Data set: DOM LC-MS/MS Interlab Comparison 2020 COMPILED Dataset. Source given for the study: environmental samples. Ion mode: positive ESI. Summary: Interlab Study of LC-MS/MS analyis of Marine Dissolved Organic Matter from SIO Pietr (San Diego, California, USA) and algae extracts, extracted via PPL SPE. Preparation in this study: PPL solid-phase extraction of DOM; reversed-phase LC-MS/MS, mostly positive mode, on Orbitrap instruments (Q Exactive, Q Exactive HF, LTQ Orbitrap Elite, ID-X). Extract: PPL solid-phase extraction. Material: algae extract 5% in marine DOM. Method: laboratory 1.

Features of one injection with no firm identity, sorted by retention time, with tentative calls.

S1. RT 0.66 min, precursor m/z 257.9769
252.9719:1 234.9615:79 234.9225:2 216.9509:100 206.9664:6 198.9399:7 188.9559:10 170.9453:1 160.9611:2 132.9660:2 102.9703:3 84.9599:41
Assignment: Reads as inorganic or metal-containing ion.

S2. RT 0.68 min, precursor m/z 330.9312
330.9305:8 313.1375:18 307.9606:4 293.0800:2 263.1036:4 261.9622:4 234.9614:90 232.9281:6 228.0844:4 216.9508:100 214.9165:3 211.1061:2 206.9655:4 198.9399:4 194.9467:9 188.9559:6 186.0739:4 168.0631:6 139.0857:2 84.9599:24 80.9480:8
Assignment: Reads as inorganic or metal-containing ion.

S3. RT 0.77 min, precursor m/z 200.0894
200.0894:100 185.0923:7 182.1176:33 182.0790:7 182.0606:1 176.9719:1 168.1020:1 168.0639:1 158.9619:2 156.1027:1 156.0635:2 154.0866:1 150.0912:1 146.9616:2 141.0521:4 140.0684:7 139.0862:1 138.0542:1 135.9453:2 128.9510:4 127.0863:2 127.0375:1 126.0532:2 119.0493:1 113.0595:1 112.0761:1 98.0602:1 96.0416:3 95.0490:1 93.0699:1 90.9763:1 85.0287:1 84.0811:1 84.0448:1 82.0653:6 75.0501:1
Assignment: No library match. No formula scored well. Neutral losses: H2O to 182.0790, C2H4O2 to 140.0684. By mass alone: 127.0863 C6H11N2O+.

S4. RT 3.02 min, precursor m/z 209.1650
209.1644:91[precursor] 192.1379:6[C12H18NO+] 191.1173:27 191.0828:12 191.0675:5 181.0979:5 167.0820:6 166.1228:5[C10H16NO+] 164.1066:8[C10H14NO+] 163.1229:26[C10H15N2+] 163.0754:13 163.0389:12 150.0921:5[C9H12NO+] 149.0959:12[C10H13O+] 149.0595:10 149.0232:5 147.0806:23 146.9764:7 135.0806:5[C9H11O+] 124.0753:6[C7H10NO+] 123.0806:62[C8H11O+] 121.0652:5[C8H9O+] 120.0443:6 119.0856:8[C9H11+] 113.1074:32[C6H13N2+] 105.0700:6[C8H9+] 100.0755:13[C5H10NO+] 96.0809:100[C6H10N+] 96.0442:5[C5H6NO+] 95.0491:4[C6H7O+] 93.0699:8[C7H9+] 91.0543:6[C7H7+] 89.0599:6 87.0807:5[C5H11O+] 83.0491:4[C5H7O+] 81.0701:7[C6H9+]
Assignment: Tentative composition C12H21N2O+.

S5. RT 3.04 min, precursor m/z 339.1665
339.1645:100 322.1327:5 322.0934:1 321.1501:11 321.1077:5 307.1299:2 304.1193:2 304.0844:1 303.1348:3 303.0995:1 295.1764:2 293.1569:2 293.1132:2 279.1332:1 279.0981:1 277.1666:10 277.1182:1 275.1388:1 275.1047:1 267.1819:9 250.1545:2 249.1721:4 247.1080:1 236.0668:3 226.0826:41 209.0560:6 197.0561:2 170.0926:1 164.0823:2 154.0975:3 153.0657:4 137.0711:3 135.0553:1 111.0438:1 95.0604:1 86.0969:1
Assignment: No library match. Ranked ion formulas (unconfirmed): C15H23N4O5+, score 0.15. By mass alone: 154.0975 C7H12N3O+, 153.0657 C7H9N2O2+, 137.0711 C7H9N2O+.

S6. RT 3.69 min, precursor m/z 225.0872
225.0885:87[precursor] 208.0961:5 207.1150:8 207.0769:100[C10H11N2O3+] 193.1071:5 189.0915:2 189.0668:7[C10H9N2O2+] 180.1029:10 179.1074:4 179.0827:14[C9H11N2O2+] 166.0871:3 165.0920:4 165.0553:3 164.1081:3 164.0707:13[C9H10NO2+] 163.0755:16 161.0970:4 161.0712:43[C9H9N2O+] 151.0759:2 147.0815:3 138.0921:4 137.0970:3 137.0603:3 133.1020:3 133.0767:4[C8H9N2+] 124.0759:14[C7H10NO+] 123.0810:4 121.1013:2 121.0653:3 119.0860:4 111.0446:2 109.0653:3 107.0860:3 105.0705:3 95.0495:3 93.0704:3
Assignment: C10H13N2O4+; most likely C10H12N2O4 as [M+H]+. No structure assigned.

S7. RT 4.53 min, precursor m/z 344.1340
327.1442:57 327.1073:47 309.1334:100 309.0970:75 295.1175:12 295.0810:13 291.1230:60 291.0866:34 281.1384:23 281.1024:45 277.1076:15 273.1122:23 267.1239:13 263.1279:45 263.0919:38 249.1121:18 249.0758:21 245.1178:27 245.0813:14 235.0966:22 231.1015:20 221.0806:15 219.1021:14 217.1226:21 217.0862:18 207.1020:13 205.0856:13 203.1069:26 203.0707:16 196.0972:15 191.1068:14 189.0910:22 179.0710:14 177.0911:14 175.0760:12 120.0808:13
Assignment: Reads as metal adduct ion.

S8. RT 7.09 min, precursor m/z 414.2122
397.1906:52 379.1773:100 379.1374:25 365.1602:70[C19H25O7+] 365.1221:41 361.1645:48[C20H25O6+] 351.1807:37[C19H27O6+] 351.1431:26 347.1494:76[C19H23O6+] 347.1121:28 337.1653:41[C18H25O6+] 337.1281:34[C17H21O7+] 333.1705:44[C19H25O5+] 333.1327:35[C18H21O6+] 329.1389:47[C19H21O5+] 323.1486:24[C17H23O6+] 319.1544:77[C18H23O5+] 319.1174:32[C17H19O6+] 305.1386:40[C17H21O5+] 305.1017:28 301.1437:70[C18H21O4+] 291.1596:29[C17H23O4+] 291.1227:25 287.1282:43[C17H19O4+] 277.1078:26 273.1480:40[C17H21O3+] 273.1148:31 259.1332:48 259.0974:26 245.1174:29 241.1233:32 231.1022:28 227.1077:27[C15H15O2+] 217.1226:28[C14H17O2+] 213.1284:25[C15H17O+] 181.1221:35[C11H17O2+]
Assignment: C20H32NO8+; most likely C20H28O8 as [M+NH4]+. No structure assigned.

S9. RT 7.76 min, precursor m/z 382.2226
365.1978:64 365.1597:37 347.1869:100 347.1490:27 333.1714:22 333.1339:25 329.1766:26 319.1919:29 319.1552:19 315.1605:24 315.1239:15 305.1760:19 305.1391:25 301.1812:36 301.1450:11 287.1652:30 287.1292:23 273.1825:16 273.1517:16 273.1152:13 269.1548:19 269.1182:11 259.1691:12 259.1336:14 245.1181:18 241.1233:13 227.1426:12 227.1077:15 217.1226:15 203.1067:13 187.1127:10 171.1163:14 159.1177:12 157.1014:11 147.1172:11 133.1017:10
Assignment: C20H32NO6+; most likely C20H28O6 as [M+NH4]+. No structure assigned.

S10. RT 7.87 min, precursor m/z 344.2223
344.2229:100[precursor] 327.1806:15 327.1437:12 309.2064:14 309.1699:30 295.1544:30 295.1179:20 291.1963:19[C18H27O3+] 291.1623:11 277.1436:43 273.1630:11 263.1284:11 259.1333:13[C16H19O3+] 253.1074:11 249.1479:26[C15H21O3+] 241.2359:98 240.2320:28 235.1332:12[C14H19O3+] 235.0967:14 231.1390:14[C15H19O2+] 217.1225:12[C14H17O2+] 207.1019:11[C12H15O3+] 202.1217:14 185.0963:74[C13H13O+] 179.1070:14[C11H15O2+] 157.1015:15[C12H13+] 137.0960:11[C9H13O+] 135.1169:12[C10H15+] 123.0806:18[C8H11O+] 121.1012:11[C9H13+] 109.1012:11[C8H13+] 107.0856:12[C8H11+] 99.0444:17[C5H7O2+] 98.0602:23[C5H8NO+] 95.0857:18[C7H11+] 81.0701:12[C6H9+]
Assignment: Tentative composition C21H30NO3+.

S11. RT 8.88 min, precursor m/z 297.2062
279.1952:32[C17H27O3+] 265.1791:48[C16H25O3+] 265.1456:51 261.1848:40[C17H25O2+] 251.1639:33[C15H23O3+] 247.1705:43[C16H23O2+] 247.1331:56 233.1168:52 219.1384:72[C14H19O2+] 215.1070:81 205.1226:57 201.1638:52[C15H21+] 187.1118:70 169.1008:46 163.1123:47[C11H15O+] 159.1173:59[C12H15+] 153.0914:59[C9H13O2+] 145.1015:56[C11H13+] 143.0706:33[C7H11O3+] 139.0753:85[C8H11O2+] 137.0959:36[C9H13O+] 135.1167:54[C10H15+] 135.0809:35[C9H11O+] 133.1014:34[C10H13+] 129.0549:40[C6H9O3+] 126.0220:77 123.0806:45[C8H11O+] 121.1014:58[C9H13+] 119.0859:41[C9H11+] 115.0756:35[C6H11O2+] 111.0440:47[C6H7O2+] 109.1015:62[C8H13+] 107.0857:57[C8H11+] 95.0856:100[C7H11+] 93.0699:38[C7H9+] 81.0701:77[C6H9+]
Assignment: Tentative composition C17H29O4+.
